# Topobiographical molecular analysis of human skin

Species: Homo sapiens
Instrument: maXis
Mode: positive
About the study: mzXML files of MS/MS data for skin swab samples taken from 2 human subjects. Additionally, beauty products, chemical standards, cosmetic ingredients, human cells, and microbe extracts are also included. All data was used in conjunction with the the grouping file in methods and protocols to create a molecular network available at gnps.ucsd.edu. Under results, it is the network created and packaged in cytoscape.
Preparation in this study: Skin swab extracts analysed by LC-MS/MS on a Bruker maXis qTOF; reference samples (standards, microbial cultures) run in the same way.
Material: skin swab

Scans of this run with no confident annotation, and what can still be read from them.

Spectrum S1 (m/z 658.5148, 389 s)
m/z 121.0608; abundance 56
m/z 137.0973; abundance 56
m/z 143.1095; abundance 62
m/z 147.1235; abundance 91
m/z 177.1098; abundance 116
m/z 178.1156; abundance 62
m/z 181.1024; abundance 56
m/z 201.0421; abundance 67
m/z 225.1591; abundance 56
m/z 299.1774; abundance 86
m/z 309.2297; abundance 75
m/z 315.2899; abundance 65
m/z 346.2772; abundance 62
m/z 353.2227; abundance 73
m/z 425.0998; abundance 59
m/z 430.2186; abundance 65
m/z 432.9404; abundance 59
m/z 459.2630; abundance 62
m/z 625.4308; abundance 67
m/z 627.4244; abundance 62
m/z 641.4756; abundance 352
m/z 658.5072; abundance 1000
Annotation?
Best ion formula, uncertain: C33H72NO11+. This scan alone may not settle the call.

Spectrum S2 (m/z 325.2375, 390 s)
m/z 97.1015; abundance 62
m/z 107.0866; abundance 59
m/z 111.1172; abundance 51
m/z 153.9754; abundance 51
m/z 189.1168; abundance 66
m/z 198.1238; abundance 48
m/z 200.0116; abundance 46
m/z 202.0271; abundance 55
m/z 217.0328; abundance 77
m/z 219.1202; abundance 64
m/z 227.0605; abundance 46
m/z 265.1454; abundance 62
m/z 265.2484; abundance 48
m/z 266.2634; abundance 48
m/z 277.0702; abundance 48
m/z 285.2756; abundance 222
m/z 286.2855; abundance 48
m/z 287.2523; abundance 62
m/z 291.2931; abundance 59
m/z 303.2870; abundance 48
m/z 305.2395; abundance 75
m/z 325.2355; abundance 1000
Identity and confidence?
Best ion formula, uncertain: C17H34NaO4+. This ion alone may not settle the call.

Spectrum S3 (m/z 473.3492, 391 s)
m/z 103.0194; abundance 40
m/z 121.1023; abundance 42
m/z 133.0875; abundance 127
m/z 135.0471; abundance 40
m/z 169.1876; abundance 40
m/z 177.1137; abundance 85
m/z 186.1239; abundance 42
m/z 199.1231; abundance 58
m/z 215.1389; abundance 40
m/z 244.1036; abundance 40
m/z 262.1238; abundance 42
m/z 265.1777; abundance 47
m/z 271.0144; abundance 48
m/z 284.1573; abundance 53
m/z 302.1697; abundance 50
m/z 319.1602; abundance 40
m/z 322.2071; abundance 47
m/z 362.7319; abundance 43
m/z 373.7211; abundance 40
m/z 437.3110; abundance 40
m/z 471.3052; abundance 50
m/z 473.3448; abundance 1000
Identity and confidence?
Best ion formula, uncertain: C26H49O7+. This scan alone may not settle the call.

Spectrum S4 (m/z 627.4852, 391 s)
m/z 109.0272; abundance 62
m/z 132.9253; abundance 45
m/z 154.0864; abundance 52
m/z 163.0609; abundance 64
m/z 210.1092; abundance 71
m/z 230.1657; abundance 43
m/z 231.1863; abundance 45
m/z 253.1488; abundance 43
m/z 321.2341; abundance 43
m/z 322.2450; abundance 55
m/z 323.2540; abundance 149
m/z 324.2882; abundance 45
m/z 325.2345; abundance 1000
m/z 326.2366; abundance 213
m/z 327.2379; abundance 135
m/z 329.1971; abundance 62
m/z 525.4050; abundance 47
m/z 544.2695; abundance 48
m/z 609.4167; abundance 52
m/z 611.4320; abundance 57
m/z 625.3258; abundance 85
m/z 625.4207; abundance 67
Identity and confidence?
Best ion formula, uncertain: C34H68NaO8+. This scan alone may not settle the call.
Annotated peaks: 525.4050: C29H58NaO6+ (loss of C5H10O2) | 329.1971: C17H29O6+ | 163.0609: C6H11O5+

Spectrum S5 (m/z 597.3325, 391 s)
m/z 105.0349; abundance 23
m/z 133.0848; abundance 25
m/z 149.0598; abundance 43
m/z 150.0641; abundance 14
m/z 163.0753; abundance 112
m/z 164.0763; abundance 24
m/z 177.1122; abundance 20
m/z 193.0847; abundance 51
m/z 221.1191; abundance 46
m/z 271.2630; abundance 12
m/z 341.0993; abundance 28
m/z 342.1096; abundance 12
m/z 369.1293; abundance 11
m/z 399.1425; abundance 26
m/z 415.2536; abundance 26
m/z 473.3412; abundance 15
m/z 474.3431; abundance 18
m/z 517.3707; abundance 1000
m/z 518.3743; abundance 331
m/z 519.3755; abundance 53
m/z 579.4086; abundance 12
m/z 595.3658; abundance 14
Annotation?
Best ion formula, uncertain: C26H54NaO11S+. This scan alone may not settle the call.
Structure candidates for C26H54O11S [M+Na]+, most likely first: 31% CCCCCCCCCCCCOCCOCCOCCOCCOCCOCCOCCOS(=O)(=O)O | 69% other
Annotated peaks: 517.3707: C26H54NaO8+ (loss of SO3) | 221.1191: C10H21O3S+ | 163.0753: C10H11O2+ | 149.0598: C9H9O2+

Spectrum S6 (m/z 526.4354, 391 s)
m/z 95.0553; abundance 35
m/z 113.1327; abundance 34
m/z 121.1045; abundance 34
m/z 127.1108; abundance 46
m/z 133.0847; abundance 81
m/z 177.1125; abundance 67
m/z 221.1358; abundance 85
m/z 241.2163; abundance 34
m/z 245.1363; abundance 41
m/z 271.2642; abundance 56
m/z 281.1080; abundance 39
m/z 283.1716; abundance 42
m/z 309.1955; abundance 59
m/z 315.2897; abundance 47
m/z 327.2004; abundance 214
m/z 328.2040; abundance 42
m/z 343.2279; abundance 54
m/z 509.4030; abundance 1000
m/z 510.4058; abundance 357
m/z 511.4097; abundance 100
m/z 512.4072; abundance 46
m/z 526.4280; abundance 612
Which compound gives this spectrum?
Ion C27H60NO8+, likely [M+NH4]+ of C27H56O8; structure open. This scan alone may not settle the call.
Structure candidates for C27H56O8 [M+NH4]+, most likely first: 16% CCCCCCCCCCCCCOCCOCCOCCOCCOCCOCCOCCO | 12% CC(C)CCCCCCCCCCOCCOCCOCCOCCOCCOCCOCCO | 72% other
Annotated peaks: 526.4280: C27H60NO8+ (precursor) | 509.4030: C27H57O8+ (loss of NH3) | 327.2004: C14H31O8+ (loss of C13H29N) | 283.1716: C12H27O7+ | 271.2642: C17H35O2+ | 245.1363: C12H21O5+ | 127.1108: C8H15O+

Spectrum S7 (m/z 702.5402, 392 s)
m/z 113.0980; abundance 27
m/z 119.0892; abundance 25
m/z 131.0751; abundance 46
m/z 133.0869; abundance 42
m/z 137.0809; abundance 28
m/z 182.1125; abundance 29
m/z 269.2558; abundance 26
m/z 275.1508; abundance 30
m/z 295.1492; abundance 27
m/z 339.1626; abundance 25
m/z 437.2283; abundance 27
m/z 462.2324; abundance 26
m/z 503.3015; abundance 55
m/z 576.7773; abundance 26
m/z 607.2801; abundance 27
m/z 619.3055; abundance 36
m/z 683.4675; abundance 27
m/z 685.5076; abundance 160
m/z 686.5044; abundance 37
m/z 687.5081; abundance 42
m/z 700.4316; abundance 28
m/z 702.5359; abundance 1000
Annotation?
Best ion formula, uncertain: C35H76NO12+. This scan alone may not settle the call.

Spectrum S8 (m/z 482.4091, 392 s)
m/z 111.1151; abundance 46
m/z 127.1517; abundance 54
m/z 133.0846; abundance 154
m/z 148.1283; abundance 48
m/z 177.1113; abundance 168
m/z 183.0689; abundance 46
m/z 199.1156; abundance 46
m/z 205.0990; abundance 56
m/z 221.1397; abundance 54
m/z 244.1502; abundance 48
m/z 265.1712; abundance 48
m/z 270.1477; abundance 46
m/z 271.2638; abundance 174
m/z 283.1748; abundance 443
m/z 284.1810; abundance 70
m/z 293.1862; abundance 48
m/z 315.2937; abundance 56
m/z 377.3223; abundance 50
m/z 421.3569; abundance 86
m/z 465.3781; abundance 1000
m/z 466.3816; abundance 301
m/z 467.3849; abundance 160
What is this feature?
Ion C25H56NO7+, likely [M+NH4]+ of C25H52O7; structure open. This scan alone may not settle the call.
Structure candidates for C25H52O7 [M+NH4]+, most likely first: 24% CCCCCCCCCCCCCOCCOCCOCCOCCOCCOCCO | 11% CC(C)CCCCCCCCCCOCCOCCOCCOCCOCCOCCO | 65% other
Annotated peaks: 465.3781: C25H53O7+ (loss of NH3) | 377.3223: C21H45O5+ (loss of C4H11NO2) | 283.1748: C12H27O7+ (loss of C13H29N) | 244.1502: C12H22NO4+ | 111.1151: C8H15+

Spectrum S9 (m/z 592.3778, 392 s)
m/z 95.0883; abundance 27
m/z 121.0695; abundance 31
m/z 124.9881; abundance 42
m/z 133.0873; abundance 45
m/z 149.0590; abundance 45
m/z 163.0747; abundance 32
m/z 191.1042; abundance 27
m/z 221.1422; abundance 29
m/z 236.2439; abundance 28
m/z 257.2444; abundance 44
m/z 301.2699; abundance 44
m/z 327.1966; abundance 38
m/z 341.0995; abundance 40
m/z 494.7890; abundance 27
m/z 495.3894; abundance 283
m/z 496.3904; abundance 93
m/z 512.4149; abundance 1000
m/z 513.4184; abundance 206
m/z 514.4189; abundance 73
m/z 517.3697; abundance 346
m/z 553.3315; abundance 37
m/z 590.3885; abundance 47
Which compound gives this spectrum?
Best ion formula, uncertain: C26H58NO11S+. This scan alone may not settle the call.

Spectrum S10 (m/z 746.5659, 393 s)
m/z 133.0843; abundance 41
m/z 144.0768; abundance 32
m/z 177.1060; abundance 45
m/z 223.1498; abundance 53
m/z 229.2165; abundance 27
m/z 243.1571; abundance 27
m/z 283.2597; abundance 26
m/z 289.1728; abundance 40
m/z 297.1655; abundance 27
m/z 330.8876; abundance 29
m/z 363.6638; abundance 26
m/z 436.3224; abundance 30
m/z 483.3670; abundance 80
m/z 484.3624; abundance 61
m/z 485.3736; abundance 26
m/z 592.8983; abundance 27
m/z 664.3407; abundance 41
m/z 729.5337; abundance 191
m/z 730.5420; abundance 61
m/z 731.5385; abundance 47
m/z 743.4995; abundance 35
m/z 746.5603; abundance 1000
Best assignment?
Best ion formula, uncertain: C37H80NO13+. This scan alone may not settle the call.

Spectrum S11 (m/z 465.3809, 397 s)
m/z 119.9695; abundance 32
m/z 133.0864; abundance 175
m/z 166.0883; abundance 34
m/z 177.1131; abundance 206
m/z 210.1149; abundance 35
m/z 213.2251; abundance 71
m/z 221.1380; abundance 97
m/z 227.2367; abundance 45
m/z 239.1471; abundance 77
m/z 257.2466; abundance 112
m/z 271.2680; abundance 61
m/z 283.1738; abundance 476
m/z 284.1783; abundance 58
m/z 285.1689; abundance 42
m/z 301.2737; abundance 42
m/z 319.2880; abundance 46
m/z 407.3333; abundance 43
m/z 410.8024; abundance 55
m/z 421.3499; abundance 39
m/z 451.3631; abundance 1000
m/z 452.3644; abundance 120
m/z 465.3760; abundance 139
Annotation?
Best ion formula, uncertain: C25H53O7+. This scan alone may not settle the call.
Structure candidates for C25H52O7 [M+H]+, most likely first: 22% CCCCCCCCCCCCCOCCOCCOCCOCCOCCOCCO | 6% CCCCCCCCC(CCCC)OCCOCCOCCOCCOCCOCCO | 5% CCCCCCCC(CCCCC)OCCOCCOCCOCCOCCOCCO | 3% CCCCCCC(CCCCC)COCCOCCOCCOCCOCCOCCO | 3% CC(C)CCCCCCCCCCOCCOCCOCCOCCOCCOCCO | 61% other
Annotated peaks: 465.3760: C25H53O7+ (precursor) | 451.3631: C24H51O7+ (loss of CH2) | 407.3333: C22H47O6+ (loss of C3H6O) | 301.2737: C18H37O3+ (loss of C7H16O4) | 283.1738: C12H27O7+ (loss of C13H26) | 257.2466: C16H33O2+ | 239.1471: C10H23O6+ | 227.2367: C15H31O+

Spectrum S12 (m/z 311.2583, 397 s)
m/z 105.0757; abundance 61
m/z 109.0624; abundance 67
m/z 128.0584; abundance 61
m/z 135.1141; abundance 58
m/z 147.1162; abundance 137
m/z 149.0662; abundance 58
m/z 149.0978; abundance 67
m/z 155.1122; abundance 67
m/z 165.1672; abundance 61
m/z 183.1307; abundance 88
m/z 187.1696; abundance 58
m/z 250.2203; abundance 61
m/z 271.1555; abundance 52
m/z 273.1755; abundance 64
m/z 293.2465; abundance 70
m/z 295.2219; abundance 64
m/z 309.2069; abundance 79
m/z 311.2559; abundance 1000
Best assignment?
Best ion formula, uncertain: C19H35O3+. This scan alone may not settle the call.

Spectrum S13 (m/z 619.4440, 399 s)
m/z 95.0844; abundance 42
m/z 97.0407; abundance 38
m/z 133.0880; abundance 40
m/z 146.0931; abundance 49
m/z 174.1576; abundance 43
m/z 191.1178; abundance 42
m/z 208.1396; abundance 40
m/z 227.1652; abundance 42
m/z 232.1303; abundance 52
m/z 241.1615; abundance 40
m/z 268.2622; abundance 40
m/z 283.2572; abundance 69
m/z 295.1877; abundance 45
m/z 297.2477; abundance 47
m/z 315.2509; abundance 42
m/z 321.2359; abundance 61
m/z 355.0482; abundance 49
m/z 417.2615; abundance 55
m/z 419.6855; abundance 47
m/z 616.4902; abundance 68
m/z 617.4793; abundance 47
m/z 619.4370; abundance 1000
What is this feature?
Best ion formula, uncertain: C31H64NaO10+. This ion alone may not settle the call.

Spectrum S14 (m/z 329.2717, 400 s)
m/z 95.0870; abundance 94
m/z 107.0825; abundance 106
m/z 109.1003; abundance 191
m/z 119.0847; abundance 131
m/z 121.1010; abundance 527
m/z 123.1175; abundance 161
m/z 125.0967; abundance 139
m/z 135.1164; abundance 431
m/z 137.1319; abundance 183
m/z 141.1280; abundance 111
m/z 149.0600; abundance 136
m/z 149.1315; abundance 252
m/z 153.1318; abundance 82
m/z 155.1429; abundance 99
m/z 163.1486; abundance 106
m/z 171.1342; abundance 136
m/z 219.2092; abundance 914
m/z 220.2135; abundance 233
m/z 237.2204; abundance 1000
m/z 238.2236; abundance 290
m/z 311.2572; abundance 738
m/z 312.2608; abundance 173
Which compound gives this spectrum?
Probably MG 16:1, C19H36O4, as [M+H]+.
Annotated peaks: 311.2572: C19H35O3+ (loss of H2O) | 237.2204: C16H29O+ (loss of C3H8O3) | 219.2092: C16H27+ (loss of C3H10O4) | 163.1486: C12H19+ (loss of C7H18O4) | 155.1429: C10H19O+ (loss of C9H18O3) | 149.1315: C11H17+ (loss of C8H20O4) | 141.1280: C9H17O+ (loss of C10H20O3) | 137.1319: C10H17+ (loss of C9H20O4) | 135.1164: C10H15+ (loss of C9H22O4) | 125.0967: C8H13O+ | 123.1175: C9H15+ | 121.1010: C9H13+ | 119.0847: C9H11+ | 109.1003: C8H13+

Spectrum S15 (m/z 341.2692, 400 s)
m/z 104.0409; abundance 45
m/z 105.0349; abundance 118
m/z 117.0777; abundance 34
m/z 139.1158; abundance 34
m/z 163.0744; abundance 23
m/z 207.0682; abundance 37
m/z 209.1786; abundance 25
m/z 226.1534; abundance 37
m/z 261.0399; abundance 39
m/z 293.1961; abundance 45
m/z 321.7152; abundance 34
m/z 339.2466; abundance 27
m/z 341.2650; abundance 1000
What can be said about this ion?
Best ion formula, uncertain: C20H37O4+. This ion alone may not settle the call.
